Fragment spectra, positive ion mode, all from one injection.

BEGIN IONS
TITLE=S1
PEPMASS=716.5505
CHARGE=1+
590.4746 277
302.7849 306
215.0402 999 C5H11O9+
133.0860 594 C6H13O3+
104.1042 273
89.0602 506 C4H9O2+
END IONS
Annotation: Tentative composition C36H78NO12+. Confidence 0.54. Retention time: 289 s. Collision energy 30.

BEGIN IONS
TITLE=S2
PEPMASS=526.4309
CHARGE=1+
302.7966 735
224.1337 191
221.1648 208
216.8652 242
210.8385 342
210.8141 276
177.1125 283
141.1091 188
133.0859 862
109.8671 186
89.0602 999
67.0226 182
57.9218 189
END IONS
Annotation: Tentative composition C27H60NO8+. The call may need more than this one scan. Some main peaks are unassigned, so the spectrum may be mixed. Retention time: 289 s. Collision energy 30.

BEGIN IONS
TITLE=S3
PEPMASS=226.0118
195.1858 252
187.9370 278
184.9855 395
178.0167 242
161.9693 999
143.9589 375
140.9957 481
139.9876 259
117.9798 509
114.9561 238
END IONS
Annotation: Likely inorganic or metal-containing ion. Confidence 0.80. The spectrum may be mixed. Retention time: 290 s. Collision energy 30.

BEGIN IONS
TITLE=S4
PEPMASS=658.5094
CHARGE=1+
649.2842 200
408.6614 216
374.0728 210
276.1302 180
133.0858 833 C6H13O3+
112.8709 167
111.0858 192
90.9612 168
89.0601 999 C4H9O2+
53.0416 174
END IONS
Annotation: Tentative composition C33H72NO11+. Confidence 0.69. Retention time: 290 s. Collision energy 30.
Possible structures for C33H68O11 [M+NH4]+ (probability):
- C13-Alcohol-10-ethoxylate, CCCCCCCCCCCCCOCCOCCOCCOCCOCCOCCOCCOCCOCCOCCO, p=0.22
- not listed, p=0.78

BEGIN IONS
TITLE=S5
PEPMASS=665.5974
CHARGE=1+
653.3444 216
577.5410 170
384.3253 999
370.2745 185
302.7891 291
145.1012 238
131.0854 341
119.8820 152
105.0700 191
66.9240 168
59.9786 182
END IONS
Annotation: Unknown. Retention time: 290 s. Collision energy 30.

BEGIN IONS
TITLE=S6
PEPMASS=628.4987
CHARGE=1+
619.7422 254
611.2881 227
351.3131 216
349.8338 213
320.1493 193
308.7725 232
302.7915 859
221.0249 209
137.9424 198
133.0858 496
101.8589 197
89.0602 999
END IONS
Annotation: Likely formula C32H66O10 ([M+NH4]+, ion C32H70NO10+). Some main peaks are unassigned, so the spectrum may be mixed. Retention time: 290 s. Collision energy 30.

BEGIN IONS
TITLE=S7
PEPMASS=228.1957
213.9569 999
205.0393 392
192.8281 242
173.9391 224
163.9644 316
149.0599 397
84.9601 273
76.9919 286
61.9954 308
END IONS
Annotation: Tentative composition C13H26NO2+. A better scan would help confirm this. Some main peaks are unassigned, so the spectrum may be mixed. The spectrum may be mixed. Retention time: 291 s. Collision energy 30.

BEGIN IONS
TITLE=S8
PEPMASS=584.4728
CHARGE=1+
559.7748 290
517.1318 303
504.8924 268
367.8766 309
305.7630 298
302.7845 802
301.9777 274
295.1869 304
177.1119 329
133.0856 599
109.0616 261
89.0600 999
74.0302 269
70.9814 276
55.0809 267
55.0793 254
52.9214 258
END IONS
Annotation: Likely formula C30H62O9 ([M+NH4]+, ion C30H66NO9+). Some main peaks are unassigned, so the spectrum may be mixed. Retention time: 291 s. Collision energy 30.

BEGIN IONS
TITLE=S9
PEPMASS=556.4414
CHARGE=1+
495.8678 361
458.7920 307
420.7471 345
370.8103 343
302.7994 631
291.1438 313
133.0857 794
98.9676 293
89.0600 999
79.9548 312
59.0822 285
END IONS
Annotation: Likely formula C28H58O9 ([M+NH4]+, ion C28H62NO9+). Some main peaks are unassigned, so the spectrum may be mixed. Retention time: 292 s. Collision energy 30.

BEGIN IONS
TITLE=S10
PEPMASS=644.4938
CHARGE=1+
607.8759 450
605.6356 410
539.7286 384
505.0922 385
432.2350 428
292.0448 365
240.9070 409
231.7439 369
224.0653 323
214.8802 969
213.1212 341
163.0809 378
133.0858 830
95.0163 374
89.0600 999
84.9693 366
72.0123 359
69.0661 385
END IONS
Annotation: Likely formula C32H66O11 ([M+NH4]+, ion C32H70NO11+). Some main peaks are unassigned, so the spectrum may be mixed. Retention time: 292 s. Collision energy 30.

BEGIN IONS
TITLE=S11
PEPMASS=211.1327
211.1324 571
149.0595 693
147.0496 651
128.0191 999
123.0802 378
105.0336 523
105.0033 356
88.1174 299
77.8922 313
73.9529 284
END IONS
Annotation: Tentative composition C12H19O3+. Some main peaks are unassigned, so the spectrum may be mixed. The spectrum may be mixed. Retention time: 293 s. Collision energy 30.

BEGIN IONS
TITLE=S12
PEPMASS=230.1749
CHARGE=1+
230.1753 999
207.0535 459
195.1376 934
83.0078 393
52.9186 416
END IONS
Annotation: Tentative composition C12H24NO3+. The spectrum may be mixed. Retention time: 294 s. Collision energy 30.

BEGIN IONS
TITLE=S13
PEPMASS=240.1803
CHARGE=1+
195.1225 999 C8H19O5+ (loss of C2H7N)
179.8778 303
133.0858 448
109.0268 275
101.0633 303
89.0601 928 C4H9O2+
81.9602 279
76.9497 322
73.0290 576 C3H5O2+
50.9525 284
END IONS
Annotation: Tentative composition C10H26NO5+. The call may need more than this one scan. Confidence 0.82. Retention time: 294 s. Collision energy 30.
Possible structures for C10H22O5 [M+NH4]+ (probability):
- 3,6,9,12-Tetraoxatetradecan-1-ol, CCOCCOCCOCCOCCO, p=0.36
- not listed, p=0.64

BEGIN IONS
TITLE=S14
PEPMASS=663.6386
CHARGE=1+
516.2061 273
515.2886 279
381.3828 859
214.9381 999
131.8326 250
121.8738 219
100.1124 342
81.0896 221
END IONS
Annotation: Tentative composition C42H83N2O3+. This ion alone may not settle the call. Some main peaks are unassigned, so the spectrum may be mixed. Retention time: 294 s. Collision energy 30.

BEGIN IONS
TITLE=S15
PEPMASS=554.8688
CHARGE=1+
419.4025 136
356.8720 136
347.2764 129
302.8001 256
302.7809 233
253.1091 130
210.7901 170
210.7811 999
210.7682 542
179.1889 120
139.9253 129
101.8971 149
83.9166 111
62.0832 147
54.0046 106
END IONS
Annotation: Likely inorganic or metal-containing ion. Confidence 0.65. Retention time: 295 s. Collision energy 30.

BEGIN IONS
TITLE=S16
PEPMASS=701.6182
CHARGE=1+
538.0039 40
401.3521 251
387.7480 45
384.3250 999
367.2983 40
355.2988 127
308.3211 38
302.7931 202
214.0310 38
196.0224 40
183.0286 44
159.9769 43
131.0853 72 C10H11+
110.8435 41
105.0699 56 C8H9+
END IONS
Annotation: Tentative composition C44H81N2O4+. Confidence 0.67. Retention time: 295 s. Collision energy 30.
Possible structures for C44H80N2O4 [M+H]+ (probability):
- CCCCCCC(O)CCCCCCCCCCC(=O)NCc1cccc(CNC(=O)CCCCCCCCCCC(O)CCCCCC)c1, p=0.31
- not listed, p=0.69

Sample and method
Instrument: Thermo Q Exactive HF-X Orbitrap
Study design: Hep3B liver cells expressing wild type or I148M mutant PNPLA3 were grown with or without oleic acid to study effects on the cellular lipidome. The design crosses genotype with oleic acid supplementation, with three biological replicates and technical injections each.
Sample: method: data-dependent MS2, positive mode; run type: pooled QC; material: Hep3B Cells; chromatography: Reversed phase; Thermo Accucore C30 (150 x 2.1mm,2.6um)
Data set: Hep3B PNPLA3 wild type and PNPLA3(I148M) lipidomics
